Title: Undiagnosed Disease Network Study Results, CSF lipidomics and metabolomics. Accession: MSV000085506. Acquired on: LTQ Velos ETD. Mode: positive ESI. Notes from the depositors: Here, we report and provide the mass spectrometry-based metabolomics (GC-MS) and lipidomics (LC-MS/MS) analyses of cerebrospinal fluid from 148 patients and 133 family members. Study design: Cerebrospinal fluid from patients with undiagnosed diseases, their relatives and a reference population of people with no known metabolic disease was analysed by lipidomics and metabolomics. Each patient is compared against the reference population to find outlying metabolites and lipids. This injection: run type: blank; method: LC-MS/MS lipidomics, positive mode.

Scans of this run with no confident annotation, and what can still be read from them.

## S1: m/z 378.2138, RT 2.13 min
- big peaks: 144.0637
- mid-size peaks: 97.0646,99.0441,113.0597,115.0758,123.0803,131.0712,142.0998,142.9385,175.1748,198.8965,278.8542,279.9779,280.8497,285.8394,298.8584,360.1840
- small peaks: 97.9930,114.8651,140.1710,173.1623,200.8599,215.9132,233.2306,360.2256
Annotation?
Best ion formula, uncertain: C17H32NO8+. A better scan would help confirm this.

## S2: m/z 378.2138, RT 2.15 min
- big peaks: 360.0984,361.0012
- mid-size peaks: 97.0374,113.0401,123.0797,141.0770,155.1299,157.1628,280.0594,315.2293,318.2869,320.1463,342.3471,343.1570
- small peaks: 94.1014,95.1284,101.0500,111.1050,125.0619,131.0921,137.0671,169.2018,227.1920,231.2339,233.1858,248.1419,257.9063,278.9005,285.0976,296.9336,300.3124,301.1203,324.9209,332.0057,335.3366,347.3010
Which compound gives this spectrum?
Best ion formula, uncertain: C17H32NO8+. A better scan would help confirm this. Some main peaks are unassigned, so the spectrum may be mixed.

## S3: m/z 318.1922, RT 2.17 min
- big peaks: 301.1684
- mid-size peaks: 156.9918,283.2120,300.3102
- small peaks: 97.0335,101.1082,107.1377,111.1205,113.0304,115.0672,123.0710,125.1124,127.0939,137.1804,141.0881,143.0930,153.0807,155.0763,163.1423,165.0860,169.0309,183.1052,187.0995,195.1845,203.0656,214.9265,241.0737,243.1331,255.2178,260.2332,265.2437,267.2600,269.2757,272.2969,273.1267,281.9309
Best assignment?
Composition C15H28NO6+; not identified further. A better scan would help confirm this.

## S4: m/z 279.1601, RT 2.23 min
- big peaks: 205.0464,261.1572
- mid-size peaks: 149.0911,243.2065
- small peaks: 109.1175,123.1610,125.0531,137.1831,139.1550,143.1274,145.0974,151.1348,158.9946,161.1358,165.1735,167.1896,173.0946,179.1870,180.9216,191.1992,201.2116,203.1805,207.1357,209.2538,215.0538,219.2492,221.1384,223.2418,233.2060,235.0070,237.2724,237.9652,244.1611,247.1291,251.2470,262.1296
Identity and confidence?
Best ion formula, uncertain: C16H23O4+. A better scan would help confirm this. Some main peaks are unassigned, so the spectrum may be mixed.

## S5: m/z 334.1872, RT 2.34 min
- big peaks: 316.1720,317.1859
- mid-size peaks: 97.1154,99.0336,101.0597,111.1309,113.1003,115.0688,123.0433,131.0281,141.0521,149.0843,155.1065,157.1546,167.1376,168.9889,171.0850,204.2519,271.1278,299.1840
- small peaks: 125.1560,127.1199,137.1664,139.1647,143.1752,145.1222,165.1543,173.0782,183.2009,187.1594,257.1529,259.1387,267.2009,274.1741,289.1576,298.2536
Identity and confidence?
Best ion formula, uncertain: C15H28NO7+. A better scan would help confirm this.

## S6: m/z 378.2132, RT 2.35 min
- big peaks: 97.0651 [C6H9O+],99.0442 [C5H7O2+],123.0805 [C8H11O+]
- mid-size peaks: 101.0601 [C5H9O2+],111.0809 [C7H11O+],113.0597 [C6H9O2+],114.9096,115.0758 [C6H11O2+],131.0712 [C6H11O3+],139.0741,141.0909 [C8H13O2+],142.0998,157.0890,181.0816,191.8432,212.0728,360.1116,360.2056,360.2919,368.1991
Which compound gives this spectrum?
Best ion formula, uncertain: C17H32NO8+. The call may need more than this one scan.

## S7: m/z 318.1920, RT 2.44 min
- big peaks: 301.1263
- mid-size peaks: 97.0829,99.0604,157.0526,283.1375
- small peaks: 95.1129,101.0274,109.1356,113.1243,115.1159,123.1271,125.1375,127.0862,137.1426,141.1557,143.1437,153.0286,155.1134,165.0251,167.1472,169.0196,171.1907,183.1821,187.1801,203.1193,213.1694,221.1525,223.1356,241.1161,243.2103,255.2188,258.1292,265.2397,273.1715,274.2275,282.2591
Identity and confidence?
Composition C15H28NO6+; not identified further. A better scan would help confirm this. Some main peaks are unassigned, so the spectrum may be mixed.

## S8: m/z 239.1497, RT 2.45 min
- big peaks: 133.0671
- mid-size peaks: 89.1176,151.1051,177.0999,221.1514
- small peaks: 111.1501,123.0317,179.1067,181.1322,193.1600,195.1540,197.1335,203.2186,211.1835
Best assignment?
Composition C10H23O6+; not identified further. A better scan would help confirm this. Some main peaks are unassigned, so the spectrum may be mixed.

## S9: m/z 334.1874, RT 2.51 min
- big peaks: 97.0649 [C6H9O+],99.0442 [C5H7O2+],131.0706 [C6H11O3+],169.0867 [C9H13O3+]
- mid-size peaks: 101.0598 [C5H9O2+],109.0651 [C7H9O+],111.0810 [C7H11O+],113.0599 [C6H9O2+],115.0753 [C6H11O2+],123.0810 [C8H11O+],128.9532,149.0608 [C9H9O2+],160.8847,164.9218,195.1978,274.1819,298.1780,310.1511,316.1895
What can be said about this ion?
Likely formula C15H24O7 ([M+NH4]+, ion C15H28NO7+). A better scan would help confirm this.

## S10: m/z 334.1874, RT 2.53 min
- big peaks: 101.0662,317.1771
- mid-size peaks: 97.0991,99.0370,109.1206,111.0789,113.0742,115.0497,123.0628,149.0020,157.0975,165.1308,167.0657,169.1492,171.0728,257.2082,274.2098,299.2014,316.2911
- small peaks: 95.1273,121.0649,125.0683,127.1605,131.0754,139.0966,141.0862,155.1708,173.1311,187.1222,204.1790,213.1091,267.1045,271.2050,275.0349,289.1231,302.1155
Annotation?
Best ion formula, uncertain: C15H28NO7+. A better scan would help confirm this. Some main peaks are unassigned, so the spectrum may be mixed.

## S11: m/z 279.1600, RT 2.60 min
- big peaks: 279.1577 [precursor]
- mid-size peaks: 149.0239 [C8H5O3+]
- small peaks: 109.1020 [C8H13+],119.0846 [C9H11+],121.1015 [C9H13+],123.0423,123.0813 [C8H11O+],128.9548,137.0972 [C9H13O+],156.9488,177.0905 [C11H13O2+],191.0691 [C11H11O3+],191.1056 [C12H15O2+],196.9831,217.1223 [C14H17O2+],219.1003 [C13H15O3+],219.1746,220.9739,221.1173 [C13H17O3+],233.1171 [C14H17O3+],233.1531 [C15H21O2+],243.1401 [C16H19O2+],252.9308,261.1107,261.1486 [C16H21O3+],261.1859,261.2225
Annotation?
Likely formula C16H22O4 ([M+H]+, ion C16H23O4+). A better scan would help confirm this.
Structure candidates for C16H22O4 [M+H]+, most likely first: Dibutyl phthalate, CCCCOC(=O)c1ccccc1C(=O)OCCCC, p=11%; bis(prop-1-ynyl) decanedioate, CC#COC(=O)CCCCCCCCC(=O)OC#CC, p=5%; something else, p=84%

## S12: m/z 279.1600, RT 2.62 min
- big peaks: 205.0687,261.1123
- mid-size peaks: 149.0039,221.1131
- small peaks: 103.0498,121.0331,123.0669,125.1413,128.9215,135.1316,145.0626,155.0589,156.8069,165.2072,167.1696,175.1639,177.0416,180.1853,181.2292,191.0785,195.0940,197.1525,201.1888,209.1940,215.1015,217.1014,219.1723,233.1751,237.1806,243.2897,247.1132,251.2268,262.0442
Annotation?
Composition C16H23O4+; not identified further. A better scan would help confirm this. Some main peaks are unassigned, so the spectrum may be mixed.

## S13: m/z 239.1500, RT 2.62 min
- big peaks: 133.0865 [C6H13O3+ (*CCOCCOCCO)]
- mid-size peaks: 177.1128 [C8H17O4+ (*CCOCCOCCOCCO)],179.1168,181.0857,193.0850,221.1177
- small peaks: 101.0596,109.0650,123.0425,123.0801,125.0211,137.0606,151.0967 [C6H15O4+ (*OCCOCCOCCO)],151.1117,161.0958,165.0918,175.1135,175.1487,179.0682,179.1070,180.1758,181.0487,193.1230,195.1236 [C8H19O5+],198.9964,203.1075,207.0626,207.1005,221.0800,221.1536
Annotation?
Likely pentaethylene glycol, OCCOCCOCCOCCOCCO (C10H22O6, [M+H]+). Class: Organooxygen compounds. A better scan would help confirm this.
Structure candidates for C10H22O6 [M+H]+, most likely first: pentaethylene glycol, OCCOCCOCCOCCOCCO, p=79%; something else, p=21%

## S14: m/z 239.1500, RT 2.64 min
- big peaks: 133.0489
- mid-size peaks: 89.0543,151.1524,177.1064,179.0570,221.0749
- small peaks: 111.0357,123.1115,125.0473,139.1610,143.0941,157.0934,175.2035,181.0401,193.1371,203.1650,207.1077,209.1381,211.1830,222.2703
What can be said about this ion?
Best ion formula, uncertain: C10H23O6+. A better scan would help confirm this. Some main peaks are unassigned, so the spectrum may be mixed.

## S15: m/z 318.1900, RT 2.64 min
- big peaks: 99.0442 [C5H7O2+],157.0863 [C8H13O3+]
- mid-size peaks: 97.0649 [C6H9O+],101.0598 [C5H9O2+],115.0757 [C6H11O2+],128.9541,223.0968 [C12H15O4+],241.1071 [C12H17O5+],286.0754
- small peaks: 95.0722,100.0719,123.0821,125.0610 [C7H9O2+],165.0899 [C10H13O2+],216.1379 [C14H18NO+],217.2356,221.1496,230.1716,234.9164,235.9204,260.1506 [C12H22NO5+],281.3256,286.1400,301.8055,315.0648
Which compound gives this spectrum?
Likely formula C15H24O6 ([M+NH4]+, ion C15H28NO6+). A better scan would help confirm this.

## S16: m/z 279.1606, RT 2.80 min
- big peaks: 279.1577 [precursor]
- mid-size peaks: 149.0239 [C8H5O3+],191.1054
- small peaks: 95.0856 [C7H11+],107.0857 [C8H11+],109.1009 [C8H13+],111.0448 [C6H7O2+],121.1017 [C9H13+],123.0417,123.0805 [C8H11O+],123.1169 [C9H15+],133.1007 [C10H13+],137.0964 [C9H13O+],151.0763 [C9H11O2+],151.1137,156.9491,163.0761 [C10H11O2+],177.0911 [C11H13O2+],191.0685,196.9417,201.1305,217.1214 [C14H17O2+],219.1003 [C13H15O3+],219.1379 [C14H19O2+],219.1755,220.9719,221.1157,221.1541 [C14H21O2+],233.1167 [C14H17O3+],233.1548 [C15H21O2+],243.1383 [C16H19O2+],252.9280,261.1122,261.1496 [C16H21O3+],261.1859,261.2278
What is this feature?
Likely formula C16H22O4 ([M+H]+, ion C16H23O4+).
Structure candidates for C16H22O4 [M+H]+, most likely first: Dibutyl phthalate, CCCCOC(=O)c1ccccc1C(=O)OCCCC, p=16%; Octyl hydrogen phthalate, CCCCCCCCOC(=O)c1ccccc1C(=O)O, p=5%; 1,3-Benzodioxole-5-nonanoic acid, O=C(O)CCCCCCCCc1ccc2c(c1)OCO2, p=3%; Diisobutyl phthalate, CC(C)COC(=O)c1ccccc1C(=O)OCC(C)C, p=3%; something else, p=73%
